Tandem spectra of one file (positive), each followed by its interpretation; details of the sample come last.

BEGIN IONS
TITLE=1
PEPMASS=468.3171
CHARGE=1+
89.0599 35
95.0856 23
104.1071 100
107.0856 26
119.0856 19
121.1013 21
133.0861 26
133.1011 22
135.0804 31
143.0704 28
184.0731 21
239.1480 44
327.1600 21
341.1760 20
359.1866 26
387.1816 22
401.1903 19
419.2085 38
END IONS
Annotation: Best ion formula, uncertain: C22H46NO9+. A better scan would help confirm this. Retention time: 9.9 min.
Fragment ions: m/z 89.0599 C4H9O2+; m/z 95.0856 C7H11+; m/z 107.0856 C8H11+; m/z 119.0856 C9H11+; m/z 121.1013 C9H13+; m/z 133.0861 C6H13O3+; m/z 133.1011 C10H13+; m/z 135.0804 C9H11O+; m/z 143.0704 C7H11O3+; m/z 184.0731 C9H12O4+•

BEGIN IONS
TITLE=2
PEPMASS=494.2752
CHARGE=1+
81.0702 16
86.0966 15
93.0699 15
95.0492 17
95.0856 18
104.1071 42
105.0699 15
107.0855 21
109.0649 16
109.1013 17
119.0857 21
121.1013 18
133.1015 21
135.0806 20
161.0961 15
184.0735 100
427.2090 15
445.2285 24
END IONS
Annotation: Tentative formulas, best first: C26H40NO8+ (90% of fragment height). If C26H40NO8+: fragments: 161.0961 C11H13O+, 135.0806 C9H11O+, 133.1015 C10H13+, 121.1013 C9H13+, 119.0857 C9H11+, 109.1013 C8H13+, 109.0649 C7H9O+, 107.0855 C8H11+, 105.0699 C8H9+, 95.0856 C7H11+, 95.0492 C6H7O+, 93.0699 C7H9+, 81.0702 C6H9+. Retention time: 9.8 min.

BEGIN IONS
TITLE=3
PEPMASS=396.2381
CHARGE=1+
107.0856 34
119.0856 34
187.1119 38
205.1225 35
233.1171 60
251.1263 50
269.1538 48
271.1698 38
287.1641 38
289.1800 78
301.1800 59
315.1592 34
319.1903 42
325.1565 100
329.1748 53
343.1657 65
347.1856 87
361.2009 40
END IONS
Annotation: C21H34NO6+; most likely C21H30O6 as [M+NH4]+. No structure assigned. Retention time: 9.8 min.
Fragment ions: m/z 107.0856 C8H11+; m/z 119.0856 C9H11+; m/z 187.1119 C13H15O+; m/z 205.1225 C13H17O2+; m/z 233.1171 C14H17O3+; m/z 269.1538 C18H21O2+; m/z 271.1698 C18H23O2+; m/z 287.1641 C18H23O3+; m/z 289.1800 C18H25O3+; m/z 301.1800 C19H25O3+; m/z 315.1592 C19H23O4+; m/z 319.1903 C19H27O4+; m/z 329.1748 C20H25O4+; m/z 347.1856 C20H27O5+; m/z 361.2009 C21H29O5+

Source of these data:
Source given for the study: Ocean Environmental Samples
Instrument: Q Exactive
Method: Q Exactive
Data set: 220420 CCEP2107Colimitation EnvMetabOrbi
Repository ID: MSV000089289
